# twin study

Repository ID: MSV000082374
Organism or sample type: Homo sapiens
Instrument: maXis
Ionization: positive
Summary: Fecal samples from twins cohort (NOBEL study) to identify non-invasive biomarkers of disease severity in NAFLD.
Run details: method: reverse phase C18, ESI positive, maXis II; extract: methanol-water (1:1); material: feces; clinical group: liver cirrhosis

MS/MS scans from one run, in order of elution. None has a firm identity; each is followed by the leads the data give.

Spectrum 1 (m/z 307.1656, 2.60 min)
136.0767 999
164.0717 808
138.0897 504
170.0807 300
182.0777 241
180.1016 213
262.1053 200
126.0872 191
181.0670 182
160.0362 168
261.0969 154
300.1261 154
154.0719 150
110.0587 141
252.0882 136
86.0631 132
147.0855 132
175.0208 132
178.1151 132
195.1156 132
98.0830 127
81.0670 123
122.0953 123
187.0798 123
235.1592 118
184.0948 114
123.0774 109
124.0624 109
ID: Ion formula probably C16H23N2O4+. This scan alone may not settle the call.

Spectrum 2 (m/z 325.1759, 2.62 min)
164.0682 999
136.0740 942 C8H10NO+
182.0798 505 C9H12NO3+
124.0755 112 C7H10NO+
165.0777 101 C9H11NO2+•
221.0771 101
279.0728 89
83.0861 87
183.0853 87
111.0752 72
189.2070 68
120.0775 66
126.0894 65
137.0741 63
242.0373 63
156.0368 59
88.0368 55
209.0459 55
209.0727 55
223.0587 55 C11H11O5+
238.1327 55
204.9708 53
191.0665 51
305.1179 51
148.1131 49
110.0790 47
125.0793 47
152.0744 47
ID: Ion formula probably C16H25N2O5+. This scan alone may not settle the call. (p = 0.71)

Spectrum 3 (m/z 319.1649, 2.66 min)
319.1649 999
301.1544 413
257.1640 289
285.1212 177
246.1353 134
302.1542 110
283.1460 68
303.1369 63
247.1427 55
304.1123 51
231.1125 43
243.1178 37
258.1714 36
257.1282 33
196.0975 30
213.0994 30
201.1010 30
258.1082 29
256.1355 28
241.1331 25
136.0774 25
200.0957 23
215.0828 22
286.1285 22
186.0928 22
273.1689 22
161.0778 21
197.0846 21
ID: Ion formula probably C17H23N2O4+.

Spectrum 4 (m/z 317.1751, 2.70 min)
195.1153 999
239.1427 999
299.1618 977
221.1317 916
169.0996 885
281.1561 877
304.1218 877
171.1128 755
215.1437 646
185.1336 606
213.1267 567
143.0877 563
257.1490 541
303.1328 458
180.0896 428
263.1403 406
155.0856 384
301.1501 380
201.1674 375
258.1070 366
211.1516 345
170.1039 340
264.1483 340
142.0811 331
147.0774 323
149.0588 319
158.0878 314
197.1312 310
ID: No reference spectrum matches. Ranked ion formulas (unconfirmed): C19H25O4+ (score 0.75, explains 40%). The first would be C19H24O4 as [M+H]+. If C19H25O4+: fragment formulas: 299.1618 C19H23O3+, 263.1403 C19H19O+, 239.1427 C17H19O+, 221.1317 C17H17+, 213.1267 C15H17O+, 197.1312 C15H17+, 195.1153 C15H15+, 169.0996 C13H13+, 149.0588 C9H9O2+. Precursor loses H2O to 299.1618, C5H8O4 to 185.1336.

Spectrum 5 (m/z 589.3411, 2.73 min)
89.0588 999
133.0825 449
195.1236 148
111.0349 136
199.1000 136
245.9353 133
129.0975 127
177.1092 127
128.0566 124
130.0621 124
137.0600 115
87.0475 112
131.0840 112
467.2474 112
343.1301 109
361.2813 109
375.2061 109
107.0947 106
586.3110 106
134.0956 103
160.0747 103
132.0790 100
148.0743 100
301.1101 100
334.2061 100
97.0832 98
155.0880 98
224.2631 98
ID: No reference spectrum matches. No confident formula. Fragments with one fitting formula: 134.0956 C9H12N+, 132.0790 C9H10N+, 131.0840 C10H11+, 89.0588 C4H9O2+.

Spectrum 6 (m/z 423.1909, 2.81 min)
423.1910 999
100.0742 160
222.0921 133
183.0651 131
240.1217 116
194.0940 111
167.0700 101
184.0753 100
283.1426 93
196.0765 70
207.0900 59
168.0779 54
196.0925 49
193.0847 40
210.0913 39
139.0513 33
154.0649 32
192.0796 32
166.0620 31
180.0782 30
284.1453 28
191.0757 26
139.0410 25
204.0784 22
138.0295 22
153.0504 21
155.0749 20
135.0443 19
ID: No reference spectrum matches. No confident formula. Fragments with one fitting formula: 167.0700 C9H11O3+.

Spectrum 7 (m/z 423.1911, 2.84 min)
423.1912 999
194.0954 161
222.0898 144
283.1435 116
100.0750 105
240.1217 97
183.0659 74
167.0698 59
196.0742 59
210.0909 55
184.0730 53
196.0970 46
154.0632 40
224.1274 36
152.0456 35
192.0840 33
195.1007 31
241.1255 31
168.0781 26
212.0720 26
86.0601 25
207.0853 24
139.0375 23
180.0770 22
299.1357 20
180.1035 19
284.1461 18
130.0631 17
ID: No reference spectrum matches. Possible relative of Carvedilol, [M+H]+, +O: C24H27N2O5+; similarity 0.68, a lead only. No confident formula. Fragments with one fitting formula: 167.0698 C9H11O3+, 86.0601 C4H8NO+.

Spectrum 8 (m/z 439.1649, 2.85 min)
207.0912 999
205.0730 196 C8H14ClN2O2+
180.0797 186 C13H10N+
235.0970 150
208.0938 148
206.0821 137 C14H10N2+•
190.0639 134 C14H8N+
385.1759 132 C22H21N6O+ loss of H3ClO
192.0728 110
377.1272 80
375.1349 65
421.1524 64 C22H22ClN6O+ loss of H2O
169.0533 59
178.0644 57 C13H8N+
152.0622 54
163.0518 48 C7H12ClO2+
393.1465 47
179.0761 43
191.0700 43
165.0686 40 C13H9+
153.0705 38
166.0681 38
258.1034 31
ID: Tentatively CC(O)CCc1nc(Cl)c(CO)n1Cc1ccc(-c2ccccc2-c2nn[nH]n2)cc1 or a related isomer (C22H23ClN6O2, [M+H]+). Class: Azoles. (p = 0.51).
Structure candidates for C22H23ClN6O2 [M+H]+, most likely first: CC(O)CCc1nc(Cl)c(CO)n1Cc1ccc(-c2ccccc2-c2nn[nH]n2)cc1, p=0.11 | CCCC(O)c1nc(Cl)c(CO)n1Cc1ccc(-c2ccccc2-c2nn[nH]n2)cc1, p=0.06 | none of these, p=0.83

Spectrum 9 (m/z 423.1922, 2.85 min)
423.1897 999 C24H27N2O5+ precursor
207.0907 342 C14H11N2+
100.0743 241 C5H10NO+
240.1190 130
283.1396 130 C14H21NO5+•
222.0900 114 C15H12NO+
238.0852 80 C15H12NO2+
183.0652 72
194.0997 70
152.0636 62
210.0888 59 C14H12NO+
167.0720 58 C12H9N+•
180.0772 56 C10H12O3+•
206.1147 54
301.1505 47
166.0664 46
181.0761 46
196.0806 45
205.0695 43
296.1489 43 C15H22NO5+
165.0716 42
421.1930 42
235.0977 40 C16H13NO+•
191.0777 36
195.1001 36 C11H15O3+
199.0615 36 C12H9NO2+•
193.0884 36 C14H11N+•
206.0816 35 C14H10N2+•
ID: Tentatively COc1cc(O)ccc1OCCNCC(O)COc1cccc2[nH]c3ccccc3c12 or a related isomer (C24H26N2O5, [M+H]+). Class: Indoles and derivatives. (p = 0.52).
Structure candidates for C24H26N2O5 [M+H]+, most likely first: COc1ccc(O)cc1OCCNCC(O)COc1cccc2[nH]c3ccccc3c12, p=0.30 | COc1cc(O)ccc1OCCNCC(O)COc1cccc2[nH]c3ccccc3c12, p=0.29 | COc1c(O)cccc1OCCNCC(O)COc1cccc2[nH]c3ccccc3c12 (in silico), p=0.03 | none of these, p=0.38

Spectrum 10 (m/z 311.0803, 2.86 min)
311.0806 999 C12H15N4O4S+ precursor
156.0756 581 C6H10N3O2+ from *Nc1cc(OC)nc(OC)n1
108.0428 397 C6H6NO+
156.0091 323 C4H4N4OS+•
92.0484 198 C6H6N+ from *c1ccc(N)cc1
154.0625 127
173.0563 97 C9H7N3O+•
157.0786 60
245.1064 60
109.0497 52
141.0518 51
230.0810 43
110.0606 35
236.0288 34
218.0155 32
155.0672 30
246.1103 29
82.0277 28 C4H4NO+
248.1261 19
99.0435 19
157.0464 18
170.0693 18
ID: [M+H]+ of C12H14N4O4S, probably Sulfadimethoxine, COc1cc(NS(=O)(=O)c2ccc(N)cc2)nc(OC)n1. Class: Benzene and substituted derivatives. (p = 0.77).
Structure candidates for C12H14N4O4S [M+H]+, most likely first: Sulfadimethoxine, COc1cc(NS(=O)(=O)c2ccc(N)cc2)nc(OC)n1, p=0.77 | sulphamoprine, COc1cc(OC)nc(NS(=O)(=O)c2ccc(N)cc2)n1, p=0.09 | Sulfadoxine, COc1ncnc(NS(=O)(=O)c2ccc(N)cc2)c1OC, p=0.05 | none of these, p=0.09

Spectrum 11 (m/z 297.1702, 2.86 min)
126.0906 999 C7H12NO+
211.1237 798
124.0736 651 C5H8N4+•
285.1606 475
83.0849 421 C6H11+
223.1216 316 C15H15N2+ loss of C2H6N2O
125.0810 303 C5H9N4+
212.1295 290
225.1353 267
136.0762 258
271.1468 251
269.1301 215
210.1137 176 C14H14N2+•
209.1060 172 C14H13N2+ loss of C3H8N2O
79.0546 154 C6H7+
224.1275 152
239.1586 149
286.1598 145
164.0691 136 C7H8N4O+•
284.1536 120
121.0909 117
270.1321 108
106.0634 97 C7H8N+
226.1437 84
180.0886 82
195.0874 81
110.0587 77 C6H8NO+
263.1461 75
ID: Ion C17H21N4O+, likely [M+H]+ of C17H20N4O; structure open. This scan alone may not settle the call. (p = 0.78).
Structure candidates for C17H20N4O [M+H]+, most likely first: Vapitadine, NC(=O)c1cnc2n1CCc1ccccc1C21CCNCC1, p=0.33 | none of these, p=0.67

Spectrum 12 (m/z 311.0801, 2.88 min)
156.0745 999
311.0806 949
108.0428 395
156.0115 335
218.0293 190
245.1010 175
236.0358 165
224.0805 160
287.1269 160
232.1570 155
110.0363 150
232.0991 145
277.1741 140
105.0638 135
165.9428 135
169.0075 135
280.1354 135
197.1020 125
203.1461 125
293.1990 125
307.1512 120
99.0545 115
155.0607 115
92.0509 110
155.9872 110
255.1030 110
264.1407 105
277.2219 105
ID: Ion formula C12H15N4O4S+; adduct and structure open.

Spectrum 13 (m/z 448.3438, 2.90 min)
430.3306 999 C27H44NO3+ loss of H2O
431.3388 322 C27H45NO3+•
161.1327 113
180.0782 67
128.0715 64
207.0905 46
131.0797 44
190.0650 42
273.2151 41
169.1002 36
147.1157 34
119.0855 33
430.2802 32
255.2114 31
ID: Ion formula probably C27H46NO4+. This scan alone may not settle the call. (p = 0.84)

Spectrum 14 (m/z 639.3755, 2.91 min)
468.2500 999 C28H36O6+•
593.3337 850
344.1748 775
594.3399 535
211.1223 479 C14H15N2+
343.1671 438 C24H23O2+
591.3221 412
301.1526 329 C17H21N2O3+
466.2353 313
285.1588 292 C17H21N2O2+
469.2614 257 C22H37N4O7+
269.1242 227 C13H19NO5+•
180.0971 212 C5H14N3O4+
345.1751 199 C14H25N4O6+
270.1381 166 C21H18+•
637.3597 165
225.1398 159
467.2372 152
592.3272 136
283.1425 125 C17H19N2O2+
226.1419 122 C12H20NO3+
271.1478 119
197.1064 116 C13H13N2+
210.1176 101
182.0874 96
329.1501 94 C23H21O2+
209.1064 92 C14H13N2+
289.1547 92
ID: Ion C35H51N4O7+, likely [M+H]+ of C35H50N4O7; structure open. (p = 0.74)

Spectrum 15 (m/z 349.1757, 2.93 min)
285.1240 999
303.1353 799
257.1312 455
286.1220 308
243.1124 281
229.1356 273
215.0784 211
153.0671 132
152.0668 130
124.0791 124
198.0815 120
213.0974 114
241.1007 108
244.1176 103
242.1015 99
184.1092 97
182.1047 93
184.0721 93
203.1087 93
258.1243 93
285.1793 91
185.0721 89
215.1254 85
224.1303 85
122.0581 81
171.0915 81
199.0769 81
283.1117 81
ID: Ion formula probably C18H25N2O5+. This scan alone may not settle the call.
